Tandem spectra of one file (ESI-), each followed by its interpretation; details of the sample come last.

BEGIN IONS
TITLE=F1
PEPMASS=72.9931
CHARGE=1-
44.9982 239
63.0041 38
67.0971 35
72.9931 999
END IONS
C2HO3-; most likely C2H2O3 as [M-H]-. No structure assigned. Confidence 0.71. The spectrum may be mixed. Retention 672 s. CE 77.
Peaks: 44.9982: CHO2- (CO lost) | 72.9931: C2HO3- (precursor)
Possible structures for C2H2O3 [M-H]- (probability): glyoxylate, O=CC(=O)O, p=0.41 | other, p=0.59

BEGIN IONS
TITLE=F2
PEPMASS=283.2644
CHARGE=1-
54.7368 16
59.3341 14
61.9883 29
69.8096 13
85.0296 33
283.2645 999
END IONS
Composition C18H35O2-; not identified further. This scan alone may not settle the call. Retention 686 s. CE 77.

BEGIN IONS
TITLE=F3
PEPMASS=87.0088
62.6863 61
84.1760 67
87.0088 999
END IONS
Composition C3H3O3-; not identified further. This scan alone may not settle the call. The spectrum may be mixed. Retention 656 s. CE 77.

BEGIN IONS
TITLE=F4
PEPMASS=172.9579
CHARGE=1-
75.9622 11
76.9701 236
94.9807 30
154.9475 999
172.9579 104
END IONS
Likely inorganic or metal-containing ion. Confidence 0.80. Retention 681 s. CE 77.

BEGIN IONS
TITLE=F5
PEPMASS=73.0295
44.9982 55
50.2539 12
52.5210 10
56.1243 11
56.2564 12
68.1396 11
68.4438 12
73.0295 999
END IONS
Composition C3H5O2-; not identified further. This scan alone may not settle the call. Retention 653 s. CE 77.

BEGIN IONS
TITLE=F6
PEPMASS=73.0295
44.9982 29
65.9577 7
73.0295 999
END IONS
Composition C3H5O2-; not identified further. Confidence 1.00. Retention 673 s. CE 77.
Peaks: 44.9982: CHO2- (C2H4 lost) | 73.0295: C3H5O2- (precursor)
Possible structures for C3H6O2 [M-H]- (probability): propionate, CCC(=O)O, p=0.10 | Hydroxyacetone, CC(=O)CO, p=0.05 | Methyl acetate, COC(C)=O, p=0.03 | other, p=0.82

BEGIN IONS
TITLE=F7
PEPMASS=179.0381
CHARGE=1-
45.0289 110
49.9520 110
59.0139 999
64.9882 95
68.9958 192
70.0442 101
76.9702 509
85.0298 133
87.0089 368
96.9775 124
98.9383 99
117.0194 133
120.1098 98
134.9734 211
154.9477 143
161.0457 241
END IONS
Formula candidates: C6H11O4S- (score 0.69, explains 47%). The first would be C6H12O4S as [M-H]-. Assuming C6H11O4S-: fragment formulas: 117.0194 C4H5O4-, 87.0089 C3H3O3-, 85.0298 C4H5O2-, 76.9702 CHO2S-, 64.9882 HO4-, 59.0139 C2H3O2-. Retention 660 s. CE 77.

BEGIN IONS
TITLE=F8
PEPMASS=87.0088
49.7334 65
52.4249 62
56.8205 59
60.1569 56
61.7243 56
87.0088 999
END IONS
Composition C3H3O3-; not identified further. This scan alone may not settle the call. Retention 692 s. CE 77.

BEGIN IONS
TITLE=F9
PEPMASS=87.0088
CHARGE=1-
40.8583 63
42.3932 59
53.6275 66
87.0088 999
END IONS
Composition C3H3O3-; not identified further. This scan alone may not settle the call. The spectrum may be mixed. Retention 677 s. CE 77.

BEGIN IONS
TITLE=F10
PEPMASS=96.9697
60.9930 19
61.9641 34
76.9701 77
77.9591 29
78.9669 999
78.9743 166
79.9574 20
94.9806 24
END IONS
Likely inorganic or metal-containing ion. Confidence 0.80. The spectrum may be mixed. Retention 655 s. CE 77.

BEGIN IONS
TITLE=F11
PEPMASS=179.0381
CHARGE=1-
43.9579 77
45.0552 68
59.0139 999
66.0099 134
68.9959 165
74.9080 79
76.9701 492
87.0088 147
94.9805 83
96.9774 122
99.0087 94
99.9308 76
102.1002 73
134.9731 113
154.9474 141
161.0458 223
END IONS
Formula candidates: C6H11O4S- (score 0.75, explains 42%). The first would be C6H12O4S as [M-H]-. Assuming C6H11O4S-: main product ions: 99.0087 C4H3O3-, 94.9805 CH3O3S-, 87.0088 C3H3O3-, 76.9701 CHO2S-, 59.0139 C2H3O2-. Retention 689 s. CE 77.

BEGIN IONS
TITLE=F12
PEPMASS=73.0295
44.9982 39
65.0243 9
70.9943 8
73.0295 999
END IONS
Composition C3H5O2-; not identified further. Confidence 1.00. Retention 668 s. CE 77.
Peaks: 44.9982: CHO2- (C2H4 lost) | 73.0295: C3H5O2- (precursor)
Possible structures (probability): propionate, CCC(=O)O as [M-H]-, p=0.10 | Hydroxyacetone, CC(=O)CO as [M-H]-, p=0.05 | Methyl acetate, COC(C)=O as [M-H]-, p=0.04 | Glycerol, OCC(O)CO as [M-H-H2O]-, p=0.03 | other, p=0.78

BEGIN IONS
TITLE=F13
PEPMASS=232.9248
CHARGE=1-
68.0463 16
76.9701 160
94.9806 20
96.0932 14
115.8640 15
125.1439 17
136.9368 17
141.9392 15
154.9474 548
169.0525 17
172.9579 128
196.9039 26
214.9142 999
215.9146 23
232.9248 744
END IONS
Likely inorganic or metal-containing ion. Confidence 0.80. Retention 685 s. CE 77.

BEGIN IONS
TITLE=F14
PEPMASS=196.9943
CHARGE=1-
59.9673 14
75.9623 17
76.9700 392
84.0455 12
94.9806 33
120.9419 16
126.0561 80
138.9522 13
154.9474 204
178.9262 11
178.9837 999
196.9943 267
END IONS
Likely inorganic or metal-containing ion. Confidence 0.80. Retention 672 s. CE 77.

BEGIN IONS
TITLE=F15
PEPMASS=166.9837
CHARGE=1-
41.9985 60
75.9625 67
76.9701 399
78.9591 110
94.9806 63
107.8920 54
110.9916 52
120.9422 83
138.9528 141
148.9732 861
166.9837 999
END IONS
Likely inorganic or metal-containing ion. Confidence 0.80. Retention 669 s. CE 77.

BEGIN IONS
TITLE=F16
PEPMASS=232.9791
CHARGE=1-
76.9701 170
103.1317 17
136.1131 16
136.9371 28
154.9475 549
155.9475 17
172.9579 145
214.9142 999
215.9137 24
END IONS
Likely inorganic or metal-containing ion. Confidence 0.80. The spectrum may be mixed. Retention 679 s. CE 77.

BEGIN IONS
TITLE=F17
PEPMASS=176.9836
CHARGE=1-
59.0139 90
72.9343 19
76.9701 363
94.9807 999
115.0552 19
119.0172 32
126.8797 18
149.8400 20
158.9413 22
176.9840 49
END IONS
Likely inorganic or metal-containing ion. Confidence 0.80. Retention 681 s. CE 77.

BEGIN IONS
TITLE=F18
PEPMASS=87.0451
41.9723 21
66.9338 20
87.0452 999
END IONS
Composition C4H7O2-; not identified further. This scan alone may not settle the call. The spectrum may be mixed. Retention 665 s. CE 77.

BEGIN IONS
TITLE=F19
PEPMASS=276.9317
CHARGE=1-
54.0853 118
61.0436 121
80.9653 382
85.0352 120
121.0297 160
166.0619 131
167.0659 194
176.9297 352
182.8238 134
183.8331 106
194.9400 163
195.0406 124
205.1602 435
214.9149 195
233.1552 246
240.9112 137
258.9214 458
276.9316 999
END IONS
Likely inorganic or metal-containing ion. Confidence 0.80. Retention 656 s. CE 77.

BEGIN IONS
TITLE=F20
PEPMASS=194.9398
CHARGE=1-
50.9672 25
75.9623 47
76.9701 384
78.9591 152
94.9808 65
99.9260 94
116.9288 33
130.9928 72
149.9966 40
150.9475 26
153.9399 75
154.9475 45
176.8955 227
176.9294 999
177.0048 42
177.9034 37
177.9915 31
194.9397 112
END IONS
Likely inorganic or metal-containing ion. Confidence 0.80. The spectrum may be mixed. Retention 687 s. CE 77.

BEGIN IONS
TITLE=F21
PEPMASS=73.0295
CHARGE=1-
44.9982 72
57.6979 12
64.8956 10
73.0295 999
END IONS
C3H5O2-; most likely C3H6O2 as [M-H]-. No structure assigned. Confidence 0.99. Retention 658 s. CE 77.
Peaks: 44.9982: CHO2- (C2H4 lost) | 73.0295: C3H5O2- (precursor)
Possible structures for C3H6O2 [M-H]- (probability): propionate, CCC(=O)O, p=0.27 | Hydroxyacetone, CC(=O)CO, p=0.04 | Methyl acetate, COC(C)=O, p=0.04 | other, p=0.65

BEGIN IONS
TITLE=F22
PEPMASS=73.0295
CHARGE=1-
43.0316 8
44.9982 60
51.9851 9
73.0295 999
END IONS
Composition C3H5O2-; not identified further. Confidence 1.00. Retention 663 s. CE 77.
Peaks: 44.9982: CHO2- (C2H4 lost) | 73.0295: C3H5O2- (precursor)
Possible structures for C3H6O2 [M-H]- (probability): propionate, CCC(=O)O, p=0.10 | Hydroxyacetone, CC(=O)CO, p=0.05 | Methyl acetate, COC(C)=O, p=0.03 | other, p=0.82

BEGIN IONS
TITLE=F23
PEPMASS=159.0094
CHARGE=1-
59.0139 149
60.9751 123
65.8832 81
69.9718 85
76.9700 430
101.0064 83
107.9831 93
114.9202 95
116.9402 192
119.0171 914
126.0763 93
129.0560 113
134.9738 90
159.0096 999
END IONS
Unknown. Retention 666 s. CE 77.

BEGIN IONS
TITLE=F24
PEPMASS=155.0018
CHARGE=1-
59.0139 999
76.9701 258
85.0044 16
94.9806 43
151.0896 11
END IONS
Tentative composition C3H7O5S-. This spectrum alone may not be enough to confirm it. Confidence 0.84. Retention 682 s. CE 77.
Peaks: 59.0139: C2H3O2- (CH4O3S lost) | 76.9701: CHO2S- (C2H6O3 lost) | 94.9806: CH3O3S- (C2H4O2 lost)
Possible structures for C3H8O5S [M-H]- (probability): LLQ, O=S(=O)(O)CC(O)CO, p=0.45 | 2,2-dihydroxypropane-1-sulfonic acid, CC(O)(O)CS(=O)(=O)O, p=0.03 | other, p=0.52

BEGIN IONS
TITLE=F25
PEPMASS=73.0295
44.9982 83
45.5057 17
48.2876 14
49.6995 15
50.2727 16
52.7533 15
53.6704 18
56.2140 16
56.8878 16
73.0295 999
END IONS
Composition C3H5O2-; not identified further. This scan alone may not settle the call. Retention 648 s. CE 77.

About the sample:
Sample origin: Mus musculus
Acquired on: Thermo orbitrap exploris 240
Sample metadata: genotype: MBC knockout; treatment: 13C-labelled BCAA (Leu, Ile, Val) tracer; material: differentiated brown adipocytes; time: 24 h; chromatography: HILIC; ACQUITY UPLC BEH Amide (100 × 2.1mm, 1.7um)
Title: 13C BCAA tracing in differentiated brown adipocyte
